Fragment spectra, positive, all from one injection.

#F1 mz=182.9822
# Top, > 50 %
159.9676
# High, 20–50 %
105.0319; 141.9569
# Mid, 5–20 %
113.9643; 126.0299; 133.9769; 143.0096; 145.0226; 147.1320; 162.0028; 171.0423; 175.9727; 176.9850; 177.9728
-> Reads as inorganic or metal-containing ion. A better scan would help confirm this. Retention time: 1.4 min.

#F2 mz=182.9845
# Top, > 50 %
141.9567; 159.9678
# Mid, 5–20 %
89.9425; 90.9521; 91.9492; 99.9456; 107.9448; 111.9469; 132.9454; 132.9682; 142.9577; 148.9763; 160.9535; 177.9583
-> Reads as inorganic or metal-containing ion. Retention time: 0.4 min.

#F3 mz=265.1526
# Top, > 50 %
177.0534 [C10H9O3+]; 265.1530 [precursor]
# Mid, 5–20 %
89.1072 [C4H13N2+]; 117.0311; 145.0254; 248.1251 [C14H18NO3+]
# Low, ≤ 5 %
89.0610; 115.0823; 146.0319; 149.0565; 177.9904; 178.0594; 181.0845; 203.0493
-> [M+H]+ of C14H20N2O3; a weak lead is Feruloylputrescine, COc1cc(C=CC(=O)NCCCCN)ccc1O or something close to it. A better scan would help confirm this. Retention time: 1.4 min.
Possible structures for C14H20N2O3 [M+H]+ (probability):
Feruloylputrescine, COc1cc(C=CC(=O)NCCCCN)ccc1O 35%
COc1ccc(C=CC(=O)NCCCCN)cc1O 18%
not listed 47%

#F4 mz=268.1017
# Top, > 50 %
136.0599; 268.1034 [precursor]
# Mid, 5–20 %
123.1171; 137.0538; 143.0328 [C6H7O4+]; 145.0435; 159.9989; 162.2026; 163.0599 [C7H7N4O+]; 170.9174; 210.9607; 235.0152; 243.0518; 255.9532
-> [M+H]+ of C10H13N5O4; a weak lead is Adenosine, Nc1ncnc2c1ncn2C1OC(CO)C(O)C1O or something close to it. A better scan would help confirm this. Retention time: 0.5 min.
Possible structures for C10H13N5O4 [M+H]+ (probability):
Adenosine, Nc1ncnc2c1ncn2C1OC(CO)C(O)C1O 47%
5-[(6-aminopurin-9-yl)methyl]oxolane-2,3,4-triol, Nc1ncnc2c1ncn2CC1OC(O)C(O)C1O 3%
not listed 50%

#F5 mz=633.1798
# Top, > 50 %
633.1785
# Mid, 5–20 %
177.0520 [C8H10NaO3+]; 303.0854; 304.0875; 331.0999; 359.0433; 377.0529; 476.1175; 630.1677; 630.6732; 631.1719
# Low, ≤ 5 %
219.0165; 285.0720; 401.0513
-> Likely COc1cc(C2CC(=O)c3c(O)cc(OC4OC(CO)C(O)C(O)C4OC4OC(C)C(O)C(O)C4O)cc3O2)ccc1O or a close isomer (C28H34O15, [M+Na]+). Retention time: 2.7 min.
Possible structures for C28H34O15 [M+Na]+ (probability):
Hesperidin, COc1ccc(C2CC(=O)c3c(O)cc(OC4OC(COC5OC(C)C(O)C(O)C5O)C(O)C(O)C4O)cc3O2)cc1O 30%
Neohesperidin, COc1ccc(C2CC(=O)c3c(O)cc(OC4OC(CO)C(O)C(O)C4OC4OC(C)C(O)C(O)C4O)cc3O2)cc1O 9%
Clematin, COc1cc(C2CC(=O)c3c(O)cc(OC4OC(COC5OC(C)C(O)C(O)C5O)C(O)C(O)C4O)cc3O2)ccc1O 7%
COc1cc(C2CC(=O)c3c(O)cc(OC4OC(CO)C(O)C(O)C4OC4OC(C)C(O)C(O)C4O)cc3O2)ccc1O 5%
COc1ccc(C=CC(=O)c2c(O)cc(OC3OC(CO)C(O)C(O)C3OC3OC(C)C(O)C(O)C3O)cc2O)cc1O 4%
not listed 45%

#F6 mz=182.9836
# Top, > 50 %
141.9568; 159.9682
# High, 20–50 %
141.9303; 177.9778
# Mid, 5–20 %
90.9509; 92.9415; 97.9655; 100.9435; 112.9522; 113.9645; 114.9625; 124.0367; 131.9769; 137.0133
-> Reads as inorganic or metal-containing ion. Retention time: 0.4 min.

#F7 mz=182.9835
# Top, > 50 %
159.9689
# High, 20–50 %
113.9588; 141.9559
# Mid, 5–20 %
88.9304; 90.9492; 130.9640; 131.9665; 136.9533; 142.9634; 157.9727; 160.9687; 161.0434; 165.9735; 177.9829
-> Reads as inorganic or metal-containing ion. Retention time: 0.5 min.

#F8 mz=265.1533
# Top, > 50 %
177.0538 [C10H9O3+ feruloyl acylium]; 265.1541 [precursor]
# Mid, 5–20 %
89.1074 [C4H13N2+ (piece *NCCCCN)]; 145.0274 [C9H5O2+]; 178.0581; 248.1299
# Low, ≤ 5 %
105.0332 [C7H5O+]; 117.0359; 135.0361; 152.0564; 200.0744; 204.9419; 209.0715; 234.0418
-> [M+H]+ of C14H20N2O3, probably Feruloylputrescine, COc1cc(C=CC(=O)NCCCCN)ccc1O. A better scan would help confirm this. Retention time: 1.5 min.
Possible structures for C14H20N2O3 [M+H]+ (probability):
Feruloylputrescine, COc1cc(C=CC(=O)NCCCCN)ccc1O 71%
COc1ccc(C=CC(=O)NCCCCN)cc1O 6%
not listed 23%

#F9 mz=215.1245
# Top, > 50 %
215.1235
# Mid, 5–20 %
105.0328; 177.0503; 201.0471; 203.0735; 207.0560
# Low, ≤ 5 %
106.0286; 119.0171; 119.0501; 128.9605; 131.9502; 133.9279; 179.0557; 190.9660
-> Composition C9H20NaO4+; not identified further. This ion alone may not settle the call. Retention time: 1.7 min.

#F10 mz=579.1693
# Top, > 50 %
271.0583 [C15H11O5+]
# High, 20–50 %
433.1124 [C21H21O10+]; 579.1769
# Mid, 5–20 %
177.0549 [C10H9O3+]; 272.0629; 434.1099
# Low, ≤ 5 %
243.0489; 306.9826; 390.9745; 429.1732; 435.9705; 488.5093; 530.0161; 531.5043
-> [M+H]+ of C27H30O14; a weak lead is Isorhoifolin, CC1OC(OCC2OC(Oc3cc(O)c4c(=O)cc(-c5ccc(O)cc5)oc4c3)C(O)C(O)C2O)C(O)C(O)C1O or something close to it. Retention time: 2.7 min.
Possible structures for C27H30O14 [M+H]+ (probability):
Isorhoifolin, CC1OC(OCC2OC(Oc3cc(O)c4c(=O)cc(-c5ccc(O)cc5)oc4c3)C(O)C(O)C2O)C(O)C(O)C1O 64%
not listed 36%

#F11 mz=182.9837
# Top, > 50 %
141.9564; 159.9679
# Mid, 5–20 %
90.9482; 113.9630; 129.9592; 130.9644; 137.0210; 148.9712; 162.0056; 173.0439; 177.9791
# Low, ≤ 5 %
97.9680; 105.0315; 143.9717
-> Reads as inorganic or metal-containing ion. Retention time: 0.9 min.

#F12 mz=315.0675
# Top, > 50 %
105.0335 [C7H5O+]
# High, 20–50 %
123.0434 [C7H7O2+]
# Mid, 5–20 %
106.0176; 106.0288; 106.0452; 149.0586 [C9H9O2+]; 168.0140; 313.1825
# Low, ≤ 5 %
129.0162; 147.0412
-> Ion formula probably C13H15O9+. This ion alone may not settle the call. Retention time: 1.6 min.

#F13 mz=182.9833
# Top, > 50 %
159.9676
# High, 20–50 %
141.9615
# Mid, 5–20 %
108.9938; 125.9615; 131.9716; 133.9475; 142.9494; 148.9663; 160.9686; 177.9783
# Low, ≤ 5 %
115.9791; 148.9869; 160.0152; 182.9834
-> Reads as inorganic or metal-containing ion. Retention time: 0.9 min.

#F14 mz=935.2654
# Top, > 50 %
303.0817
# High, 20–50 %
153.0167 [C7H5O4+]; 359.0441 [C10H15O14+]; 377.0541 [C10H17O15+]; 630.1708; 667.1567 [C22H35O23+]
# Mid, 5–20 %
177.0526 [C10H9O3+]; 301.0698 [C16H13O6+]; 304.0855; 395.0619; 465.1342; 503.0859; 630.6738; 685.1607
-> Ion C39H51O26+, likely [M+H]+ of C39H50O26; structure open. Retention time: 2.8 min.

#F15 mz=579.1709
# Top, > 50 %
271.0585 [C15H11O5+]; 433.1123 [C21H21O10+]
# High, 20–50 %
579.1712
# Mid, 5–20 %
272.0612; 434.1182
# Low, ≤ 5 %
85.0290; 129.0533; 147.0670; 177.0536; 435.1178
-> [M+H]+ of C27H30O14; a weak lead is Isorhoifolin, CC1OC(OCC2OC(Oc3cc(O)c4c(=O)cc(-c5ccc(O)cc5)oc4c3)C(O)C(O)C2O)C(O)C(O)C1O or something close to it. Retention time: 2.6 min.
Possible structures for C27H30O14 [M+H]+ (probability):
Isorhoifolin, CC1OC(OCC2OC(Oc3cc(O)c4c(=O)cc(-c5ccc(O)cc5)oc4c3)C(O)C(O)C2O)C(O)C(O)C1O 68%
not listed 32%

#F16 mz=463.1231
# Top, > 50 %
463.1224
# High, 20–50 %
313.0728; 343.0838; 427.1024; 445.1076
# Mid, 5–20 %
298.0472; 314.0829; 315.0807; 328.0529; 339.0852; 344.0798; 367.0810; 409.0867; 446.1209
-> Composition C22H23O11+; not identified further. Retention time: 2.5 min.

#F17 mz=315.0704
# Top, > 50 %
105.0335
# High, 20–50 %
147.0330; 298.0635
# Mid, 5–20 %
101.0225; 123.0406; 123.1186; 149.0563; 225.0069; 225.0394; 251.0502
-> Composition C13H15O9+; not identified further. This ion alone may not settle the call. Much of the strong signal is not assigned to this ion. Retention time: 1.6 min.

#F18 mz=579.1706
# Top, > 50 %
271.0587 [C15H11O5+]; 433.1115 [C21H21O10+]
# High, 20–50 %
579.1689 [precursor]
# Mid, 5–20 %
272.0614; 434.1136
# Low, ≤ 5 %
129.0522; 147.0650; 153.0148; 273.0613; 417.1158; 435.1138; 486.0448
-> [M+H]+ of C27H30O14; a weak lead is Isorhoifolin, CC1OC(OCC2OC(Oc3cc(O)c4c(=O)cc(-c5ccc(O)cc5)oc4c3)C(O)C(O)C2O)C(O)C(O)C1O or something close to it. Retention time: 2.6 min.
Possible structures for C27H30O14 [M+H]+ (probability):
Isorhoifolin, CC1OC(OCC2OC(Oc3cc(O)c4c(=O)cc(-c5ccc(O)cc5)oc4c3)C(O)C(O)C2O)C(O)C(O)C1O 68%
not listed 32%

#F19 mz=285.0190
# Top, > 50 %
156.0106 [C6H6NO2S+]; 285.0204 [precursor]
# Mid, 5–20 %
108.0444 [C6H6NO+]
# Low, ≤ 5 %
92.0476; 95.0363; 130.0188; 157.0087; 157.9956; 201.0530; 218.0302; 219.0564; 235.9247; 240.0662; 249.0773
-> Tentatively Sulfachloropyridazine, Nc1ccc(S(=O)(=O)Nc2ccc(Cl)nn2)cc1 (C10H9ClN4O2S, [M+H]+). Likely class: Benzene and substituted derivatives. Retention time: 2.2 min.
Possible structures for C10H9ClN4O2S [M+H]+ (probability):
Sulfachloropyridazine, Nc1ccc(S(=O)(=O)Nc2ccc(Cl)nn2)cc1 58%
Sulfaclozine, Nc1ccc(S(=O)(=O)Nc2cncc(Cl)n2)cc1 34%
not listed 8%

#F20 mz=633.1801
# Top, > 50 %
633.1759 [precursor]
# High, 20–50 %
476.1159; 630.1708
# Mid, 5–20 %
153.0172 [C7H5O4+]; 177.0519 [C8H10NaO3+]; 303.0836; 304.0897; 331.1024 [C14H19O9+]; 344.0183; 377.0513; 395.0741 [C19H16NaO8+]; 477.1201; 630.6696; 631.1745
-> Likely COc1cc(C2CC(=O)c3c(O)cc(OC4OC(CO)C(O)C(O)C4OC4OC(C)C(O)C(O)C4O)cc3O2)ccc1O or a close isomer (C28H34O15, [M+Na]+). Retention time: 2.8 min.
Possible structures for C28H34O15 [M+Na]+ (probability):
Hesperidin, COc1ccc(C2CC(=O)c3c(O)cc(OC4OC(COC5OC(C)C(O)C(O)C5O)C(O)C(O)C4O)cc3O2)cc1O 30%
Neohesperidin, COc1ccc(C2CC(=O)c3c(O)cc(OC4OC(CO)C(O)C(O)C4OC4OC(C)C(O)C(O)C4O)cc3O2)cc1O 9%
Clematin, COc1cc(C2CC(=O)c3c(O)cc(OC4OC(COC5OC(C)C(O)C(O)C5O)C(O)C(O)C4O)cc3O2)ccc1O 7%
COc1cc(C2CC(=O)c3c(O)cc(OC4OC(CO)C(O)C(O)C4OC4OC(C)C(O)C(O)C4O)cc3O2)ccc1O 5%
COc1ccc(C=CC(=O)c2c(O)cc(OC3OC(CO)C(O)C(O)C3OC3OC(C)C(O)C(O)C3O)cc2O)cc1O 4%
not listed 45%

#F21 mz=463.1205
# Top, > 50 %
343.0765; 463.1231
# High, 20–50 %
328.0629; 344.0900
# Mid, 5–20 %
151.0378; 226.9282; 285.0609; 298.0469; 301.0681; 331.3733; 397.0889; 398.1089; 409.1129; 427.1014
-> Composition C22H23O11+; not identified further. A better scan would help confirm this. Retention time: 2.5 min.

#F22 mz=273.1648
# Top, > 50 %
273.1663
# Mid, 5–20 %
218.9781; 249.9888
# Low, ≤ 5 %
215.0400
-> Ion formula probably C12H26NaO5+. This ion alone may not settle the call. Retention time: 2.4 min.

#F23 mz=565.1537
# Top, > 50 %
565.1556 [precursor]
# High, 20–50 %
283.0569 [C16H11O5+]; 313.0685 [C17H13O6+]; 433.1159
# Mid, 5–20 %
255.0638 [C15H11O4+]; 295.0479 [C6H15O13+]; 297.0791 [C10H17O10+]; 325.0233; 397.0930; 415.1056 [C14H23O14+]; 434.1107; 478.9832; 504.1964; 514.6506
-> Ion C26H29O14+, likely [M+H]+ of C26H28O14; structure open. Retention time: 2.3 min.

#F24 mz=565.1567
# Top, > 50 %
313.0745 [C10H17O11+]; 433.1126 [C21H21O10+]; 565.1526 [precursor]
# High, 20–50 %
283.0581 [C16H11O5+]; 415.0994 [C21H19O9+]
# Mid, 5–20 %
284.0649; 287.0220 [C7H11O12+]; 295.0577 [C17H11O5+]; 309.0638 [C7H17O13+]; 314.0812; 323.0910 [C19H15O5+]; 337.0703 [C19H13O6+]; 397.0894 [C21H17O8+]; 434.1145
-> [M+H]+ of C26H28O14; a weak lead is O=c1cc(-c2ccc(O)cc2)oc2c(C3OC(CO)C(O)C(O)C3OC3OC(CO)C(O)C3O)c(O)cc(O)c12 or something close to it. Retention time: 2.2 min.
Possible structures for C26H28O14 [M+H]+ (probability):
Isovitexin 2''-O-arabinoside, O=c1cc(-c2ccc(O)cc2)oc2cc(O)c(C3OC(CO)C(O)C(O)C3OC3OCC(O)C(O)C3O)c(O)c12 10%
O=c1cc(-c2ccc(O)cc2)oc2c(C3OC(CO)C(O)C(O)C3OC3OCC(O)C(O)C3O)c(O)cc(O)c12 6%
O=c1cc(-c2ccc(O)cc2)oc2c(C3OC(CO)C(O)C(O)C3OC3OC(CO)C(O)C3O)c(O)cc(O)c12 4%
not listed 80%

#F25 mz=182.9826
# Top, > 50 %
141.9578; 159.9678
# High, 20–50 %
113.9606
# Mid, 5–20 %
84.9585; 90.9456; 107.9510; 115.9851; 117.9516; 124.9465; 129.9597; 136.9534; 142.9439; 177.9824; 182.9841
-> Reads as inorganic or metal-containing ion. Retention time: 0.8 min.

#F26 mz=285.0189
# Top, > 50 %
156.0101 [C6H6NO2S+ (piece *S(=O)(=O)c1ccc(N)cc1)]; 285.0188 [precursor]
# Mid, 5–20 %
157.0131
# Low, ≤ 5 %
82.0300; 108.0446; 158.0070; 158.0244; 163.0360; 192.0091; 209.0232; 221.0375; 227.9941; 232.0185; 263.0581
-> [M+H]+ of C10H9ClN4O2S, probably Sulfachloropyridazine, Nc1ccc(S(=O)(=O)Nc2ccc(Cl)nn2)cc1. Likely class: Benzene and substituted derivatives. Retention time: 2.3 min.
Possible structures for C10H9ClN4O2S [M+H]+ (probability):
Sulfachloropyridazine, Nc1ccc(S(=O)(=O)Nc2ccc(Cl)nn2)cc1 73%
Sulfaclozine, Nc1ccc(S(=O)(=O)Nc2cncc(Cl)n2)cc1 9%
not listed 18%

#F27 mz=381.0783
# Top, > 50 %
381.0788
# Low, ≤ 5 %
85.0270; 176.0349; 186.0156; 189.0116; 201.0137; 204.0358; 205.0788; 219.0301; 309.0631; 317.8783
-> Ion formula probably C12H22KO11+. This ion alone may not settle the call. Retention time: 0.3 min.

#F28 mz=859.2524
# Top, > 50 %
303.0876 [C16H15O6+]
# High, 20–50 %
177.0526 [C10H9O3+]; 345.0971 [C18H17O7+]; 413.1274; 431.1325 [C22H23O9+]; 551.1440 [C18H31O19+]
# Mid, 5–20 %
105.0182 [C3H5O4+]; 127.0375 [C6H7O3+]; 203.0349 [C11H7O4+]; 237.0998; 395.1205 [C15H23O12+]; 465.1356; 681.3967; 753.1814 [C33H37O20+]
-> Ion formula probably C37H47O23+. A better scan would help confirm this. Retention time: 2.5 min.

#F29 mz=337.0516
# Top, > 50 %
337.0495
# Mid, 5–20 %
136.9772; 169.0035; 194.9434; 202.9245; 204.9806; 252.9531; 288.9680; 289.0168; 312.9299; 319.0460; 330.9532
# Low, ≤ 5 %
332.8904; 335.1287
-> Composition C13H14NaO9+; not identified further. This ion alone may not settle the call. Retention time: 1.2 min.

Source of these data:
Organism: Citrus sinensis
Instrument: maXis 4G
Material: leaf
Extract: ethanol (100%)
Data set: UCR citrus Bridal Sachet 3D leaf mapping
